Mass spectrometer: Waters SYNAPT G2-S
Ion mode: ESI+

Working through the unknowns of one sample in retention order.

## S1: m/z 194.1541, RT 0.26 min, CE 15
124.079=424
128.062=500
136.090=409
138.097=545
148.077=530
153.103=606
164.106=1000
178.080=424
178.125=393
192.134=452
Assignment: Best ion formula, uncertain: C12H20NO+. This scan alone may not settle the call. Some main peaks are unassigned, so the spectrum may be mixed.

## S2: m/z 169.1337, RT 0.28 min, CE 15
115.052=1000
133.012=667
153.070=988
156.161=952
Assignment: Best ion formula, uncertain: C9H17N2O+. This scan alone may not settle the call. Some main peaks are unassigned, so the spectrum may be mixed.

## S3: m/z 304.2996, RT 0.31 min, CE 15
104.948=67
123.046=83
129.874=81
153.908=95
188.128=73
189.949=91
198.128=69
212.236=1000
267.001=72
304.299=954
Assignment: The ion is C21H38N+. This scan alone may not settle the call.

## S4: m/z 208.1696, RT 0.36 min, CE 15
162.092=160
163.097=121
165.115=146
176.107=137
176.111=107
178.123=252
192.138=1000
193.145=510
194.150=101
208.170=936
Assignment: Best ion formula, uncertain: C13H22NO+. The call may need more than this one scan.
Annotated peaks: 165.115 C10H15NO+•; 178.123 C11H16NO+ loss of C2H6; 192.138 C12H18NO+ loss of CH4; 208.170 C13H22NO+ precursor

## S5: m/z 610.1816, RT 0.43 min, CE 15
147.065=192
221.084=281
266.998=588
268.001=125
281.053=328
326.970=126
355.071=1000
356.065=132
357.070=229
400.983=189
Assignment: Small ions: 147.065 C6H11O4+.

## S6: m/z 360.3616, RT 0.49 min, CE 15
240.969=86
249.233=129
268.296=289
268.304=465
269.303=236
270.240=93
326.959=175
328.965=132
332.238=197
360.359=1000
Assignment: Best ion formula, uncertain: C25H46N+. This scan alone may not settle the call. Some main peaks are unassigned, so the spectrum may be mixed.

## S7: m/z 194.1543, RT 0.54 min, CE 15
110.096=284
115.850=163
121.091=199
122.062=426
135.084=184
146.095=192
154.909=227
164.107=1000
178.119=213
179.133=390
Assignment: Small ions: 164.107 C10H14NO+, 110.096 C7H12N+.

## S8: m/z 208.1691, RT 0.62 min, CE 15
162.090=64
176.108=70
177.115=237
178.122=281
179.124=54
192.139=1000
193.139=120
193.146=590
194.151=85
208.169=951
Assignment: Best ion formula, uncertain: C13H22NO+.
Ranked candidates for C13H21NO [M+H]+: CC(C)(C)c1ccc(O)c(C(C)(C)C)n1 (in silico) 0.13; none of these 0.87
Annotated peaks: 178.122 C11H16NO+ loss of C2H6; 192.139 C12H18NO+ loss of CH4; 193.146 C12H19NO+•; 208.169 C13H22NO+ precursor

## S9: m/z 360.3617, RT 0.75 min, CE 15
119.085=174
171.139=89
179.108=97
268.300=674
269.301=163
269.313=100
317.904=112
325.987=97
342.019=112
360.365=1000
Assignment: [M]+ of C25H46N; a weak lead is Cetalkonium, CCCCCCCCCCCCCCCC[N+](C)(C)Cc1ccccc1 or something close to it.

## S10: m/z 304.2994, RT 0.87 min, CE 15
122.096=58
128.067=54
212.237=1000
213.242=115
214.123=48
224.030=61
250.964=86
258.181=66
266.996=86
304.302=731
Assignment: [M]+ of C21H38N; a weak lead is Benzododecinium, CCCCCCCCCCCC[N+](C)(C)Cc1ccccc1 or something close to it. This scan alone may not settle the call.
Ranked candidates for C21H38N [M]+: Benzododecinium, CCCCCCCCCCCC[N+](C)(C)Cc1ccccc1 0.52; none of these 0.48
Annotated peaks: 122.096 C8H12N+; 212.237 C14H30N+ loss of C7H8; 304.302 C21H38N+ precursor

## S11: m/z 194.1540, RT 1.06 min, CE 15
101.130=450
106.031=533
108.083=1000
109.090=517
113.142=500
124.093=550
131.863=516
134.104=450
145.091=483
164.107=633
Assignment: Best ion formula, uncertain: C12H20NO+. This scan alone may not settle the call. Some main peaks are unassigned, so the spectrum may be mixed.

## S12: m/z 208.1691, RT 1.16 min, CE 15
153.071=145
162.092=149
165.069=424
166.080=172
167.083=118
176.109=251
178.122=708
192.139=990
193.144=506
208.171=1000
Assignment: Best ion formula, uncertain: C13H22NO+.

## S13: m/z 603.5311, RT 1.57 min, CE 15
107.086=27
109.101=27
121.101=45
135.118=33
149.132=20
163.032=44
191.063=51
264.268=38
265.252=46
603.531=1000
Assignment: Small ions: 121.101 C9H13+, 109.101 C8H13+, 107.086 C8H11+.

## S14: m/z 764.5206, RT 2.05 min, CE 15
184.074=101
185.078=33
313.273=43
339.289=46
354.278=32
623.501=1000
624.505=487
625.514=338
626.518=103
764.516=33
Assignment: The ion is C43H75NO8P+.

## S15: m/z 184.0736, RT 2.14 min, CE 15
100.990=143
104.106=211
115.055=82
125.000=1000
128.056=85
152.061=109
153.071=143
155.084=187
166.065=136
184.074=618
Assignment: Precursor loses H2O to 166.065, C3H9N to 125.000.

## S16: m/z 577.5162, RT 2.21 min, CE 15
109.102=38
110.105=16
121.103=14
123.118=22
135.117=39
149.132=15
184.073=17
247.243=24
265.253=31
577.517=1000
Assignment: Formula candidates: C37H69O4+ (44% of fragment height). Top candidate: [M+H]+ of C37H68O4. Assuming C37H69O4+: fragment formulas: 265.253 C18H33O+, 247.243 C18H31+, 149.132 C11H17+, 135.117 C10H15+, 109.102 C8H13+.

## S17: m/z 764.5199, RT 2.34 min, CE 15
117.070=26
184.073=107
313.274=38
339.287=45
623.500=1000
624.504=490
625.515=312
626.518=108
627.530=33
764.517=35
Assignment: The ion is C43H75NO8P+.

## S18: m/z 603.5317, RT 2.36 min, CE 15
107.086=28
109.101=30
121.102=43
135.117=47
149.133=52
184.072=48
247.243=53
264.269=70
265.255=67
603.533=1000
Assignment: Small ions: 149.133 C11H17+, 135.117 C10H15+, 109.101 C8H13+, 107.086 C8H11+.

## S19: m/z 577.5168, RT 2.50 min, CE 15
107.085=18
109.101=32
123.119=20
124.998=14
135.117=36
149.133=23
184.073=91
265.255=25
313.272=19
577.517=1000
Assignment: Small ions: 135.117 C10H15+, 109.101 C8H13+, 107.085 C8H11+.

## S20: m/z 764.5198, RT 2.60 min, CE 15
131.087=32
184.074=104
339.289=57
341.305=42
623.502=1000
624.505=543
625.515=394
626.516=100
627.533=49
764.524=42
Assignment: The ion is C43H75NO8P+.

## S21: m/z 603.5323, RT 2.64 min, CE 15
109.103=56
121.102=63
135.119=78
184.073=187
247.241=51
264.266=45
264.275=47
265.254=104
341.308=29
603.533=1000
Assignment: Small ions: 121.102 C9H13+.

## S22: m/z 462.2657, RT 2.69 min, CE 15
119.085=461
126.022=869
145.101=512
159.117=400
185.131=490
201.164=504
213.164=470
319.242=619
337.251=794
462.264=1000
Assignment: Small ions: 159.117 C12H15+, 145.101 C11H13+, 119.085 C9H11+.

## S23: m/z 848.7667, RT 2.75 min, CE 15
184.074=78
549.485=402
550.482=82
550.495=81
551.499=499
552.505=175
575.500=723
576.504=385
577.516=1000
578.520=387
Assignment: Best ion formula, uncertain: C53H102NO6+. The call may need more than this one scan.

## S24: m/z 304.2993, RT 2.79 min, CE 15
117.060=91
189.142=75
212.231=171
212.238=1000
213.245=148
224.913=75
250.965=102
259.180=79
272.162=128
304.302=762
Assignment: [M]+ of C21H38N; probably Benzododecinium, CCCCCCCCCCCC[N+](C)(C)Cc1ccccc1 or a near isomer. Class: Benzene and substituted derivatives.
Ranked candidates for C21H38N [M]+: Benzododecinium, CCCCCCCCCCCC[N+](C)(C)Cc1ccccc1 0.35; none of these 0.65
Annotated peaks: 212.238 C14H30N+ loss of C7H8; 304.302 C21H38N+ precursor

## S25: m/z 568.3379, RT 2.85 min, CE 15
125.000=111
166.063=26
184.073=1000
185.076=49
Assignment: Tentatively the lipid LPC 22:6 (C30H50NO7P, [M+H]+).
Annotated peaks: 125.000 C2H6O4P+; 184.073 C5H15NO4P+

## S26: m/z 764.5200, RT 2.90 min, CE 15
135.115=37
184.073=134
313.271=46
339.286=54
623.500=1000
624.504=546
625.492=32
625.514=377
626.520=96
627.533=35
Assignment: The ion is C43H75NO8P+. Class: Glycerophospholipids.
Annotated peaks: 184.073 C5H15NO4P+

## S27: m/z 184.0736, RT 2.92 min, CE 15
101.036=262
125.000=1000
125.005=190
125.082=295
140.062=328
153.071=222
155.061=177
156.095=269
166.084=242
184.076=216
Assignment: Precursor loses C3H9N to 125.000. Small ions: 155.061 C10H7N2+.

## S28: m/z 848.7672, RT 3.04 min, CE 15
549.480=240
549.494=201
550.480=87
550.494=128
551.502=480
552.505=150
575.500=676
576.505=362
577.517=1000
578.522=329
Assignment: Best ion formula, uncertain: C53H102NO6+. The call may need more than this one scan.

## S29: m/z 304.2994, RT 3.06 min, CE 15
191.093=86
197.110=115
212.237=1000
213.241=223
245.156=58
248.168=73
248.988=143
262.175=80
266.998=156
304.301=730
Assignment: [M]+ of C21H38N: Benzododecinium, CCCCCCCCCCCC[N+](C)(C)Cc1ccccc1, or an isomer much like it. Class: Benzene and substituted derivatives. This scan alone may not settle the call.
Ranked candidates for C21H38N [M]+: Benzododecinium, CCCCCCCCCCCC[N+](C)(C)Cc1ccccc1 0.92; none of these 0.08
Annotated peaks: 212.237 C14H30N+ loss of C7H8; 304.301 C21H38N+ precursor

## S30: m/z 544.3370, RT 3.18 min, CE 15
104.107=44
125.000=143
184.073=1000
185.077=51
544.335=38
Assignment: Probably LPC 20:4, C28H50NO7P, as [M+H]+.
Annotated peaks: 104.107 C5H14NO+; 125.000 C2H6O4P+; 184.073 C5H15NO4P+; 544.335 C28H51NO7P+ precursor

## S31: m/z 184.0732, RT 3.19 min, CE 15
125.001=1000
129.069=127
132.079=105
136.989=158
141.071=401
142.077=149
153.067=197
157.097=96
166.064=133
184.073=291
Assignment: Best ion formula, uncertain: C5H15NO4P+. This scan alone may not settle the call.

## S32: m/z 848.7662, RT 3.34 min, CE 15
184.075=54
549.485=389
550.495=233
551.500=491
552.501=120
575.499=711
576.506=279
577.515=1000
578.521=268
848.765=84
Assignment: Best ion formula, uncertain: C53H102NO6+. The call may need more than this one scan.

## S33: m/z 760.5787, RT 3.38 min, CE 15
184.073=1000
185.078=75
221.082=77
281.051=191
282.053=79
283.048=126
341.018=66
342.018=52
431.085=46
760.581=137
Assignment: Tentatively the lipid PC 34:1 (C42H82NO8P, [M+H]+). This scan alone may not settle the call. The spectrum may be mixed.
Annotated peaks: 184.073 C5H15NO4P+; 221.082 C12H13O4+; 760.581 C42H83NO8P+ precursor

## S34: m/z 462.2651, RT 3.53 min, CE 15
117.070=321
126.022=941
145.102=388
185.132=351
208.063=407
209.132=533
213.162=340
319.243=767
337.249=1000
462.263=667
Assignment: Best ion formula, uncertain: C26H40NO4S+.
Annotated peaks: 117.070 C9H9+; 126.022 C2H8NO3S+; 145.102 C11H13+; 185.132 C14H17+; 208.063 C7H14NO4S+; 209.132 C16H17+; 319.243 C24H31+; 462.263 C26H40NO4S+ precursor
